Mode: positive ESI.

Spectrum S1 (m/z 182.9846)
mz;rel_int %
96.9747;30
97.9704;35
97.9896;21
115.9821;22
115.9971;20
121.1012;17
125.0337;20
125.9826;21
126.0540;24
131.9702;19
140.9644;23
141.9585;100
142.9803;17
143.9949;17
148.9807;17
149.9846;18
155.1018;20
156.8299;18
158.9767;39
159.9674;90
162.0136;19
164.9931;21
Likely inorganic or metal-containing ion. This scan alone may not settle the call. Eluted at 127 s.

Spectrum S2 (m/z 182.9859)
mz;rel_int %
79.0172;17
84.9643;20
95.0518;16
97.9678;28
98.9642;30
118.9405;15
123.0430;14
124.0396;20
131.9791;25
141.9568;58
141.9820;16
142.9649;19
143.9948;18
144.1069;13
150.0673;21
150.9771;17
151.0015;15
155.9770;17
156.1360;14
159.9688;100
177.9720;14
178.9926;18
Likely inorganic or metal-containing ion. This scan alone may not settle the call. Eluted at 133 s.

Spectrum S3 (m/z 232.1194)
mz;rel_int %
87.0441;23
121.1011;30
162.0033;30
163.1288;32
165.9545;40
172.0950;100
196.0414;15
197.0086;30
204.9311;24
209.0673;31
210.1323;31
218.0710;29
Ion formula probably C10H18NO5+. This scan alone may not settle the call. Some main peaks are unassigned, so the spectrum may be mixed. Eluted at 137 s.

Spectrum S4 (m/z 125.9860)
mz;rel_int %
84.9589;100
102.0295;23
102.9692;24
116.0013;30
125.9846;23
Likely calcium adduct ion: CaC3H4NO2+. Eluted at 145 s.

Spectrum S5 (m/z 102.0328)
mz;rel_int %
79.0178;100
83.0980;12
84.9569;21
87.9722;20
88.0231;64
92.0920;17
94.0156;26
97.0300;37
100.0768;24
Unassigned. Eluted at 146 s.

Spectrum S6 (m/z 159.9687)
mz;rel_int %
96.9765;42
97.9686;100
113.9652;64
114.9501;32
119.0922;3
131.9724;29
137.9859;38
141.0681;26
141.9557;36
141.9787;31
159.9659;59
Likely inorganic or metal-containing ion. This scan alone may not settle the call. Eluted at 146 s.

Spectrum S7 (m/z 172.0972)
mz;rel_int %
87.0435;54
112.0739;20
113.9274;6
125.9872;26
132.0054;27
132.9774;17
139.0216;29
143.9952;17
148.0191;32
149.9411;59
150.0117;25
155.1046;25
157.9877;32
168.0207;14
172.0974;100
Ion formula probably C8H14NO3+. Some main peaks are unassigned, so the spectrum may be mixed. Eluted at 157 s.

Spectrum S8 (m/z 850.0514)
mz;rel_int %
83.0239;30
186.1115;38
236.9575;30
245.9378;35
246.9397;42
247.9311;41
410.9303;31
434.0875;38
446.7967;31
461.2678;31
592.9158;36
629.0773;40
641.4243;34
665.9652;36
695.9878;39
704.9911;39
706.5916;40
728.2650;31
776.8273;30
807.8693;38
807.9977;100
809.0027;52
Small ions: 83.0239 C3H3N2O+. Eluted at 168 s.

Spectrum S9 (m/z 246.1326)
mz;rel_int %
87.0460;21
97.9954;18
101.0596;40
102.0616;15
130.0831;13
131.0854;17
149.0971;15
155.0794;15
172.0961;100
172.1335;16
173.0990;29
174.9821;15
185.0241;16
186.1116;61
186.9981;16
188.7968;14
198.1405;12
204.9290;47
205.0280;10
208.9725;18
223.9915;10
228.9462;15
Ion formula probably C11H20NO5+. This scan alone may not settle the call. Eluted at 173 s.

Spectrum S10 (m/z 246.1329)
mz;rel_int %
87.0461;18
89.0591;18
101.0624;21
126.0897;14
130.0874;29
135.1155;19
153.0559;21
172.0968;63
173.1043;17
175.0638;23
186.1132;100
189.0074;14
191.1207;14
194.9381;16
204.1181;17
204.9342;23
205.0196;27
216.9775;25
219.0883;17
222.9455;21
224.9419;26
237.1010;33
Ion formula probably C11H20NO5+. This scan alone may not settle the call. Eluted at 183 s.

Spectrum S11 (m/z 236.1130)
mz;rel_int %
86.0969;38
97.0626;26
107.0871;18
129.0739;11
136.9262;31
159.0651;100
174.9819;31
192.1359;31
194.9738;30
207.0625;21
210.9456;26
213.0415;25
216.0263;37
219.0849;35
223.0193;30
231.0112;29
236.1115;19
Ion formula probably C9H18NO6+. This ion alone may not settle the call. Some main peaks are unassigned, so the spectrum may be mixed. Eluted at 191 s.

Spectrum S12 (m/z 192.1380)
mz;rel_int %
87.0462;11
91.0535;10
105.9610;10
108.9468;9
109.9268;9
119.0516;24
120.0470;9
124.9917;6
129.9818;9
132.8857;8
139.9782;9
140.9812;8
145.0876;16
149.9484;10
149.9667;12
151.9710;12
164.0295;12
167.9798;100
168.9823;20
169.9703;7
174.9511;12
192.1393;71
Ion formula probably C12H18NO+. This scan alone may not settle the call. Some main peaks are unassigned, so the spectrum may be mixed. Eluted at 195 s.

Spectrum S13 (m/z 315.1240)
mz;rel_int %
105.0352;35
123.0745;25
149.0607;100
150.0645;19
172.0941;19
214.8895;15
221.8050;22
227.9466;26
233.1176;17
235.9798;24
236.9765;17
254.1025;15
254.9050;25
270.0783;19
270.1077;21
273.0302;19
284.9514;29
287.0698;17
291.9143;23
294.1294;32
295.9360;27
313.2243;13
Likely formula C18H18O5 ([M+H]+, ion C18H19O5+). Some main peaks are unassigned, so the spectrum may be mixed. Eluted at 205 s.

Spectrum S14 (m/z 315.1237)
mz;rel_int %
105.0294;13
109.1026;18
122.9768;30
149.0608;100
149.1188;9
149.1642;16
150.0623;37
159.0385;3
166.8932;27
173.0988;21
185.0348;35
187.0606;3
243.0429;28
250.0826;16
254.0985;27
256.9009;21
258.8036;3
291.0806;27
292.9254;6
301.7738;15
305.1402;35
Ion formula probably C18H19O5+. This scan alone may not settle the call. Some main peaks are unassigned, so the spectrum may be mixed. Eluted at 212 s.

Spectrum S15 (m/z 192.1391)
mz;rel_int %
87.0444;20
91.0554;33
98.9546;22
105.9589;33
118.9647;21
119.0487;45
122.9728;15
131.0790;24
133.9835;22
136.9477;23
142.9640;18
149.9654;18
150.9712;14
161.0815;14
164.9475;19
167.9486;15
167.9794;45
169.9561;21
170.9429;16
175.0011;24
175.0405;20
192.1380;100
Ion formula probably C12H18NO+. Some main peaks are unassigned, so the spectrum may be mixed. Eluted at 216 s.

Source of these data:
Organism: Pan troglodytes
Mass spectrometer: maXis
Preparation in this study: Skin swabs extracted; C18 reversed-phase LC-MS/MS, positive mode, maXis qTOF.
Study design: Skin swabs from Hadza people and from chimpanzees, plus environmental items such as repellents, were profiled by untargeted LC-MS/MS. The design compares skin of different body sites and species against control blanks.
Material: skin swab
Method: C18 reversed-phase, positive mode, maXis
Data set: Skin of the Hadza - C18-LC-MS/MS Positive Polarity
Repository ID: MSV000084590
